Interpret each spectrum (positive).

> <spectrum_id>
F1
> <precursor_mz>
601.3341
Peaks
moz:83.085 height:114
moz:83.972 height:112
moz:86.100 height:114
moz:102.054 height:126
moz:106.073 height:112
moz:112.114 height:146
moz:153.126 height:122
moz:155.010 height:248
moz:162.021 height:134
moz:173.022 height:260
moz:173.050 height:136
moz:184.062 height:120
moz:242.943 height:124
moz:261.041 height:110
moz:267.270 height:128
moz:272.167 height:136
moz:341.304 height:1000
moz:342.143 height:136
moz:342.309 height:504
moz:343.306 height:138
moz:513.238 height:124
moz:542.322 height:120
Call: A weak lead: LPI 18:0, C27H53O12P, [M+H]+. (p = 0.57). It comes off at 7.2 min.
Annotated peaks: 83.085 C6H11+; 153.126 C10H17O+; 155.010 C3H8O5P+; 173.022 C3H10O6P+; 267.270 C18H35O+; 341.304 C21H41O3+

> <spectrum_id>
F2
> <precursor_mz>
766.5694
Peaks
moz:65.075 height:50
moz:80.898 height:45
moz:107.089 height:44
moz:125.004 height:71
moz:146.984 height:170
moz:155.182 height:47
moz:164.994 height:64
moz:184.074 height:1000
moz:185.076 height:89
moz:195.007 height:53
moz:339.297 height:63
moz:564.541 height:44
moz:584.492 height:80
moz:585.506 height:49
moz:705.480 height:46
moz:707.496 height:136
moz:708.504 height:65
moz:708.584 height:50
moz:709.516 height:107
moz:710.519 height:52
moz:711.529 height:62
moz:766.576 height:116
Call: Tentative composition C44H81NO7P+. Likely class: Glycerophospholipids. (p = 0.74). It comes off at 9.0 min.
Annotated peaks: 146.984 C4H4O4P+; 164.994 C4H6O5P+; 707.496 C41H72O7P+; 709.516 C41H74O7P+; 711.529 C41H76O7P+; 766.576 C44H81NO7P+ precursor

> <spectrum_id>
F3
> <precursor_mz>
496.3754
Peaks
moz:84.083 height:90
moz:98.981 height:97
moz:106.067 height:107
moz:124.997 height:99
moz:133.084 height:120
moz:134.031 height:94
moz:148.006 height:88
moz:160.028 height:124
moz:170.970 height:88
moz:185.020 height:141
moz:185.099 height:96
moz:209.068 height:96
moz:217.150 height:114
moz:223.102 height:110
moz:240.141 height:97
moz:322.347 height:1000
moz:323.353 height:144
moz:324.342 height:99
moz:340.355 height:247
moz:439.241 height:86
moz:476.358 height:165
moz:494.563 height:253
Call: Tentative composition C25H55NO6P+. (p = 0.58). It comes off at 8.3 min.
Candidates for C25H54NO6P [M+H]+, with the chance of each: 1-O-Hexadecyl-2-O-methyl-rac-glycero-3-phosphocholine, CCCCCCCCCCCCCCCCOCC(COP(=O)([O-])OCC[N+](C)(C)C)OC (10%); other (90%)
Annotated peaks: 185.020 C4H10O6P+; 322.347 C22H44N+; 340.355 C22H46NO+

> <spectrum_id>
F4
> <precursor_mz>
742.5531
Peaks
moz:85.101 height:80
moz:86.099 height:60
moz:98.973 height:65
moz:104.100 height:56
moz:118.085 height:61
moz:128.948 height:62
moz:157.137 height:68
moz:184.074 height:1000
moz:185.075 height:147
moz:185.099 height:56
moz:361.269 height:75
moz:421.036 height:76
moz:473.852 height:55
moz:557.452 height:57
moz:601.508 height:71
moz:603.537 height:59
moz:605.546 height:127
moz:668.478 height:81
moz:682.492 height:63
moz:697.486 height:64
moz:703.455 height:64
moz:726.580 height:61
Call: By mass alone: 118.085 C5H12NO2+, 85.101 C6H13+. Formula: undetermined. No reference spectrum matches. It comes off at 8.7 min.

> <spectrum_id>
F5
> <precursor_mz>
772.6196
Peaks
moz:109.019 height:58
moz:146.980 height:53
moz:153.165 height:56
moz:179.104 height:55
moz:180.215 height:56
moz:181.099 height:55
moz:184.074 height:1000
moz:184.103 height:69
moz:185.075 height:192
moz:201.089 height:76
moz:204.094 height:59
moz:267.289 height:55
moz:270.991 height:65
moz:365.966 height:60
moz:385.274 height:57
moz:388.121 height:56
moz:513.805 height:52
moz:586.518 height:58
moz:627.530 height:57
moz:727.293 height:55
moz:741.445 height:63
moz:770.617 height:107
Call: Ion C44H87NO7P+, likely [M+H]+ of C44H86NO7P; structure open. (p = 0.82). It comes off at 7.5 min.
Annotated peaks: 181.099 C7H18O3P+; 184.074 C5H15NO4P+; 201.089 C6H18O5P+

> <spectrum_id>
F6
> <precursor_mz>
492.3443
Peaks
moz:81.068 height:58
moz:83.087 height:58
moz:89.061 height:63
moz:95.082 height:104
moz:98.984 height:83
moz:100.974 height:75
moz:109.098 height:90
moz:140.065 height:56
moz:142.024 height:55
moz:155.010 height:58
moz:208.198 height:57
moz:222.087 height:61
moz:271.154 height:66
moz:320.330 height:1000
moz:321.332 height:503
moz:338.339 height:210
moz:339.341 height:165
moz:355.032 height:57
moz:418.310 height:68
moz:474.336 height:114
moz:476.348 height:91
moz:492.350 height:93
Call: Likely the lipid LPE O-20:2 (C25H50NO6P, [M+H]+). (p = 0.74). It comes off at 7.7 min.
Annotated peaks: 98.984 H4O4P+; 155.010 C3H8O5P+; 222.087 C8H17NO4P+; 320.330 C22H42N+; 418.310 C22H45NO4P+; 474.336 C25H49NO5P+; 492.350 C25H51NO6P+ precursor

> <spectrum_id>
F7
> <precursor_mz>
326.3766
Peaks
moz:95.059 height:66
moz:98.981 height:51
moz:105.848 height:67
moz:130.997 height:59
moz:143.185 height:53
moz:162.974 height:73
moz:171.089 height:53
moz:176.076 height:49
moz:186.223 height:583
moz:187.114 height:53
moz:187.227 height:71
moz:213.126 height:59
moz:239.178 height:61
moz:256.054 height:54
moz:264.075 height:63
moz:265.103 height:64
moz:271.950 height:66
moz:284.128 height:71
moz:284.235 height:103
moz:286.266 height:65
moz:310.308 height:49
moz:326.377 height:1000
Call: Tentatively Didecyl-dimethylammonium, CCCCCCCCCC[N+](C)(C)CCCCCCCCCC or a related isomer (C22H48N, [M]+). It comes off at 7.6 min.

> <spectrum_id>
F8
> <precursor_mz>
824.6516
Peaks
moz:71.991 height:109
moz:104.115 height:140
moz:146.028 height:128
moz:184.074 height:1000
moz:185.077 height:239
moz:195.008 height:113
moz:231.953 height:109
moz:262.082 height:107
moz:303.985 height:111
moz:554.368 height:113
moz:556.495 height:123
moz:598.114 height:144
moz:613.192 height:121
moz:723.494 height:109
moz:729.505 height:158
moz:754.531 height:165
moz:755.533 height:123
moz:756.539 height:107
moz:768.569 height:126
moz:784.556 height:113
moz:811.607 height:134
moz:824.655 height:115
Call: Ion C48H91NO7P+, likely [M+H]+ of C48H90NO7P; structure open. It comes off at 8.7 min.

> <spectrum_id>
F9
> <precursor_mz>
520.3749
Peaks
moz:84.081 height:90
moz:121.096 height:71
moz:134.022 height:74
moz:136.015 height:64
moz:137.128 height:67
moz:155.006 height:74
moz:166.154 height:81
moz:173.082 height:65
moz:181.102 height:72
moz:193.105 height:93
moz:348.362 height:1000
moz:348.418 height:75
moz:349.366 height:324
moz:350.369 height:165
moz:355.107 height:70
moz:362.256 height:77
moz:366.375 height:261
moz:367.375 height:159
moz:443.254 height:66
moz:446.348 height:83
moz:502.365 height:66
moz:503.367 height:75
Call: Likely the lipid LPE O-22:2 (C27H54NO6P, [M+H]+). (p = 0.74). It comes off at 8.4 min.
Annotated peaks: 84.081 C5H10N+; 136.015 C3H7NO3P+; 181.102 C14H13+; 348.362 C24H46N+; 366.375 C24H48NO+; 502.365 C27H53NO5P+

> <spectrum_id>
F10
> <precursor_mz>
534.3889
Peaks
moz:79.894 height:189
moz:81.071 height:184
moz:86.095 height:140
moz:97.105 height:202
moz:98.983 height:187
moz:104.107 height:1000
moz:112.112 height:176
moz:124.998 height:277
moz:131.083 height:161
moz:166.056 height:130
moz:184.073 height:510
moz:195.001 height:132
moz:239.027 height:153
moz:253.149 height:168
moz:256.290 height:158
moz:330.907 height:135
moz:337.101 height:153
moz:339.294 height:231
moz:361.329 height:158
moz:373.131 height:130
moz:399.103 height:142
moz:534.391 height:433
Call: A weak lead: LPC O-20:2, C28H56NO6P, [M+H]+. It comes off at 7.3 min.

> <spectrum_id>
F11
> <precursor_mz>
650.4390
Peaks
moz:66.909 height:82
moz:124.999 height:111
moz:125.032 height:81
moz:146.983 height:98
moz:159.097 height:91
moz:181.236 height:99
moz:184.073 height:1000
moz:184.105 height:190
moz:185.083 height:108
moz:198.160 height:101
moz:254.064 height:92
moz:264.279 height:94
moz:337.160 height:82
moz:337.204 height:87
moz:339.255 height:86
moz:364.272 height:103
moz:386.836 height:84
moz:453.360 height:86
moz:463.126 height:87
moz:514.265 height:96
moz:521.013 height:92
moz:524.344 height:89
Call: Likely the lipid PC 25:1;O (C33H64NO9P, [M+H]+). (p = 0.74). It comes off at 7.9 min.
Annotated peaks: 124.999 C2H6O4P+; 184.073 C5H15NO4P+; 185.083 C12H11NO+•; 339.255 C20H35O4+; 364.272 C18H38NO6+

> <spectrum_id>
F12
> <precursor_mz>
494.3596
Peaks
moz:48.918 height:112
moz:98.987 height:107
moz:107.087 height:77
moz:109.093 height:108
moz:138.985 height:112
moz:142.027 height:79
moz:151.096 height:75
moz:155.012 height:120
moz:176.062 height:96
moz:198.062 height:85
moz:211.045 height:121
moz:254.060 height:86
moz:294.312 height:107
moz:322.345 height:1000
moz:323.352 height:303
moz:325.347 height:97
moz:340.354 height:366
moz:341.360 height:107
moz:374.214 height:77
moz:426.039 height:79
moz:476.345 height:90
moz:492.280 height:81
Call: Likely the lipid LPE O-20:1 (C25H52NO6P, [M+H]+). (p = 0.74). It comes off at 8.3 min.
Annotated peaks: 107.087 C8H11+; 142.027 C2H9NO4P+; 322.345 C22H44N+; 325.347 C22H45O+

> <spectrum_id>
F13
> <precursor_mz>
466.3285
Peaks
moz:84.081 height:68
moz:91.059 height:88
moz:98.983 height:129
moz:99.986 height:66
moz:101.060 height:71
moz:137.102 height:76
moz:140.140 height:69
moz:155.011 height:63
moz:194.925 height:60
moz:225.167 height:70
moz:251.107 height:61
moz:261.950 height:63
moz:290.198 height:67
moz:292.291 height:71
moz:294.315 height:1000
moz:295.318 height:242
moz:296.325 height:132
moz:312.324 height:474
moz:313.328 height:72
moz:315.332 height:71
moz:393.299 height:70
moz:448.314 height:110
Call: Likely the lipid LPE O-18:1 (C23H48NO6P, [M+H]+). (p = 0.74). It comes off at 7.5 min.
Annotated peaks: 84.081 C5H10N+; 98.983 H4O4P+; 101.060 C5H9O2+; 155.011 C3H8O5P+; 294.315 C20H40N+

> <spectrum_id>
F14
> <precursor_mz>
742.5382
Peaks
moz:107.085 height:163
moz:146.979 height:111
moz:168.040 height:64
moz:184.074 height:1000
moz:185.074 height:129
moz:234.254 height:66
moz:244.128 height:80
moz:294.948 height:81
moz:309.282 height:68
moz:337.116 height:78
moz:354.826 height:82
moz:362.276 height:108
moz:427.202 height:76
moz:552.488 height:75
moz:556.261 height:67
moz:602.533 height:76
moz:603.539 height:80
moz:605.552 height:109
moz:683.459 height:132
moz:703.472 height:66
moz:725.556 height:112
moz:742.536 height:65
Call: Tentative composition C41H77NO8P+. It comes off at 8.8 min.
Annotated peaks: 107.085 C8H11+; 184.074 C5H15NO4P+; 603.539 C39H71O4+; 605.552 C39H73O4+; 742.536 C41H77NO8P+ precursor

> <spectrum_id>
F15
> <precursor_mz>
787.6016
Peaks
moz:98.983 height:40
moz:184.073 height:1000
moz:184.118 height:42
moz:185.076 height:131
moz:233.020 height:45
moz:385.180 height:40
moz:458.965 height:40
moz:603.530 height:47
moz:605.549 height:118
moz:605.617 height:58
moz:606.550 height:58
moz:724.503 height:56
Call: Tentative composition C44H85NO8P+. What was isolated is the M+1 isotope of that ion. (p = 0.87). It comes off at 7.5 min.

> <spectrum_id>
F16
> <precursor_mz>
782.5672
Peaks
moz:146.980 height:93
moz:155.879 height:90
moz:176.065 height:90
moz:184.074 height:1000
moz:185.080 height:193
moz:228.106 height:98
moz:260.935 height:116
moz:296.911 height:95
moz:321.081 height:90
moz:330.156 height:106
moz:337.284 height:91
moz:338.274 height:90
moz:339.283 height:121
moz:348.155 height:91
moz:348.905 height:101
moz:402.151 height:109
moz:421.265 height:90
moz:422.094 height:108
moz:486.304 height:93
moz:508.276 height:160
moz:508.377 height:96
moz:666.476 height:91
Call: Likely the lipid PC 36:4 (C44H80NO8P, [M+H]+). (p = 0.74). It comes off at 7.1 min.
Annotated peaks: 184.074 C5H15NO4P+; 185.080 C9H13O4+; 337.284 C18H42O3P+; 348.155 C15H27NO6P+; 508.377 C26H55NO6P+

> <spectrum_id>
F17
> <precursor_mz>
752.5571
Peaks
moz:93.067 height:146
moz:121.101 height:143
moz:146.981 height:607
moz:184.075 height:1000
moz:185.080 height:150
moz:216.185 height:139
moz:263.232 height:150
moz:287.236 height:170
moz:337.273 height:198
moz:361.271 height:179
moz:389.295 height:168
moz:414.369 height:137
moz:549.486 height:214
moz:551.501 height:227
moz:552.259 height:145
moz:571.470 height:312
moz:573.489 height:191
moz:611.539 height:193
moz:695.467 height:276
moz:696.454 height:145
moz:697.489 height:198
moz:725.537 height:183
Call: Tentative composition C43H79NO7P+. Likely class: Glycerophospholipids. (p = 0.74). It comes off at 8.6 min.
Annotated peaks: 121.101 C9H13+; 184.075 C12H10NO+; 287.236 C20H31O+; 337.273 C21H37O3+; 549.486 C35H65O4+; 551.501 C35H67O4+; 571.470 C37H63O4+; 573.489 C37H65O4+; 611.539 C41H71O3+; 725.537 C41H76NO7P+•

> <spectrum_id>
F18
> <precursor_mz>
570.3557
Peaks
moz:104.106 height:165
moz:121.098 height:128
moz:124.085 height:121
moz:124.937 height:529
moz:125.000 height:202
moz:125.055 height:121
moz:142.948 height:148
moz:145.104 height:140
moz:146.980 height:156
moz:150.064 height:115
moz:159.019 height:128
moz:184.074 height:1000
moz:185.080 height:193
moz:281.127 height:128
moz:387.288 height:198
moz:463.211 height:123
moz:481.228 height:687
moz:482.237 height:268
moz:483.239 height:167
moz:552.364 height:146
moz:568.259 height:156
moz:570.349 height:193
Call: A weak lead: LPC 22:5, C30H52NO7P, [M+H]+. Some main peaks are unassigned, so the spectrum may be mixed. It comes off at 6.7 min.

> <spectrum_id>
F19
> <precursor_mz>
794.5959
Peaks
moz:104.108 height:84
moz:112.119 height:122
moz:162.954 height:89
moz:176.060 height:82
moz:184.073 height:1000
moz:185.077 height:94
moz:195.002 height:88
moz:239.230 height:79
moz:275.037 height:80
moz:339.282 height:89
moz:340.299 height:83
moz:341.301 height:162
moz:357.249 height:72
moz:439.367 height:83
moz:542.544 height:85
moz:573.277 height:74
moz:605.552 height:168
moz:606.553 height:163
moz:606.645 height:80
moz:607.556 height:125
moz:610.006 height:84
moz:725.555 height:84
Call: Tentative composition C44H86NNaO7P+. This ion alone may not settle the call. (p = 0.56). It comes off at 8.0 min.
Annotated peaks: 195.002 C3H9NaO6P+

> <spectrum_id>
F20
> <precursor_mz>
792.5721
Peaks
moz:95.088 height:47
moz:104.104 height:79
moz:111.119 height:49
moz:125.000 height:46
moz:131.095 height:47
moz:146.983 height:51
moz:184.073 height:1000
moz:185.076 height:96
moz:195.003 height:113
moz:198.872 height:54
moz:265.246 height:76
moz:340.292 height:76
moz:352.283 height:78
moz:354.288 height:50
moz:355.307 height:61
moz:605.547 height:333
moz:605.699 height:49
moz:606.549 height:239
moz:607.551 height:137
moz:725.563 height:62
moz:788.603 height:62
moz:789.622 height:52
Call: Tentative composition C42H83NO10P+. This scan alone may not settle the call. (p = 0.85). It comes off at 8.2 min.
Annotated peaks: 125.000 C2H6O4P+; 184.073 C5H15NO4P+; 352.283 C21H38NO3+; 605.547 C39H73O4+

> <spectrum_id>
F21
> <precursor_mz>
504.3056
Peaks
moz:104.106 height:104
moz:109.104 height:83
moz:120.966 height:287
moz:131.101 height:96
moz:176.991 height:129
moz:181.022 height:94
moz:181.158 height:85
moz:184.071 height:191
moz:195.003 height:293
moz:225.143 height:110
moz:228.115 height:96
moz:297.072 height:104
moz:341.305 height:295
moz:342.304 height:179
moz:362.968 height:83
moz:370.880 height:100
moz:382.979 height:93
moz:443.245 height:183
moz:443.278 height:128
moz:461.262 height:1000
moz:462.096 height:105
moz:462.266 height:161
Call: Likely the lipid LPE 18:0 (C23H48NO7P, [M+Na]+). (p = 0.74). It comes off at 7.3 min.
Annotated peaks: 104.106 C5H14NO+; 181.158 C12H21O+; 195.003 C3H9NaO6P+; 341.305 C21H41O3+; 461.262 C21H43NaO7P+

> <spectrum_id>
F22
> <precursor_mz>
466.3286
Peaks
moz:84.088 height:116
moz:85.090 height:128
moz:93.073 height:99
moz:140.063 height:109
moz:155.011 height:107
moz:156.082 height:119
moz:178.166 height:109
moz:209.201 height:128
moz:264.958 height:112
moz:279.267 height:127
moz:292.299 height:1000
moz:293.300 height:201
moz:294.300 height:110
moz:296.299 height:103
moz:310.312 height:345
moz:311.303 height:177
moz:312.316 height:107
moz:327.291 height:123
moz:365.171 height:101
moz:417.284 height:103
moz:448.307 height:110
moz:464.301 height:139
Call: Tentative composition C23H49NO6P+. This scan alone may not settle the call. It comes off at 7.0 min.

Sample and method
Source: Homo sapiens
MS platform: maXis
Method: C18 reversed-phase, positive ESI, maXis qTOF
Material: sputum
Study: Cross Sectional CF Sputum Samples
Accession: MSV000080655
